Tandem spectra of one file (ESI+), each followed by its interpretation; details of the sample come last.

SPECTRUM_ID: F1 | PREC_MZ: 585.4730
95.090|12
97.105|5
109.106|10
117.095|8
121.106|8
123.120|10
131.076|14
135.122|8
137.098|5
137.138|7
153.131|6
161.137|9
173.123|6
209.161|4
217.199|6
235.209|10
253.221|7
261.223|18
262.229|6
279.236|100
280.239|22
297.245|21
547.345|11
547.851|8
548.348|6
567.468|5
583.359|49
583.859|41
Best ion formula, uncertain: C34H65O7+. A better scan would help confirm this. tR 450 s.

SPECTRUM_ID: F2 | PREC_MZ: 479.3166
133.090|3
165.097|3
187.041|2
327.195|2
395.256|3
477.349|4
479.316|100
Best ion formula, uncertain: C29H44NaO4+. tR 463 s.

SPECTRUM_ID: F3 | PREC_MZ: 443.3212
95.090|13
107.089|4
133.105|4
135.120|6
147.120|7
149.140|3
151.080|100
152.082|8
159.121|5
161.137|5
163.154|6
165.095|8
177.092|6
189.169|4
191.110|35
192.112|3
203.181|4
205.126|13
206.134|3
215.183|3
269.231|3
Best ion formula, uncertain: C28H43O4+. A better scan would help confirm this. Some main peaks are unassigned, so the spectrum may be mixed. tR 473 s.

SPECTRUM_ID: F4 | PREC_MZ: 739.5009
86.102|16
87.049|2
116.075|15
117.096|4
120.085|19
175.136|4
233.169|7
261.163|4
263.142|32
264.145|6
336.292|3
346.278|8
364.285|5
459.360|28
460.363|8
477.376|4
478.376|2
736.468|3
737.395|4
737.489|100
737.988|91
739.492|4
Best ion formula, uncertain: C42H67N4O7+. A better scan would help confirm this. tR 473 s.

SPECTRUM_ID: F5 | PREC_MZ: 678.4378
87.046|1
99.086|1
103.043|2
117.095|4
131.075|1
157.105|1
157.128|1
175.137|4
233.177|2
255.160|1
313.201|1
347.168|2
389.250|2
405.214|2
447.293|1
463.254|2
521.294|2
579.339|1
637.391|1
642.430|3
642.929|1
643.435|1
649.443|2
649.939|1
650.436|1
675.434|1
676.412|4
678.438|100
No confident formula. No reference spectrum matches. tR 475 s.

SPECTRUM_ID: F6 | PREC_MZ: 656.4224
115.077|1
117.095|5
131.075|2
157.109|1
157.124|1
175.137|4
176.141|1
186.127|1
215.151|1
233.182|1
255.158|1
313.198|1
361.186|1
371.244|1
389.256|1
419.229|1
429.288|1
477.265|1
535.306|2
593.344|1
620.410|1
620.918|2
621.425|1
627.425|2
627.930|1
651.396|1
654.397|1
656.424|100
No confident formula. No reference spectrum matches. tR 475 s.

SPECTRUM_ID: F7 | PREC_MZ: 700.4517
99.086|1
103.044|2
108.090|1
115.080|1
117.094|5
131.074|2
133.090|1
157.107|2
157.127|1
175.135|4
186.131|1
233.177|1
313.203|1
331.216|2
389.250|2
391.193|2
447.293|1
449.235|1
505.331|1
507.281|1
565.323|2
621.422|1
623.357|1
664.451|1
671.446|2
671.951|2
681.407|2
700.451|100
No confident formula. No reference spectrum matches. tR 476 s.

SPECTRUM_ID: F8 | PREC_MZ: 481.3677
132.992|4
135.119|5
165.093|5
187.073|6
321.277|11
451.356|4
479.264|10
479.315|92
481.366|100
Best ion formula, uncertain: C30H50NaO3+. This ion alone may not settle the call. tR 484 s.

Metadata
Organism or sample type: Mus musculus
Acquired on: impact
Infection phase: post
Health: healthy
Extract: 50% methanol
Time: day 28 post-infection
Treatment: uninfected control
Latitude and longitude as deposited: 32.84 N, 117.26 W
Method: LC-MS C18 positive ESI, maXis Impact
Material: feces
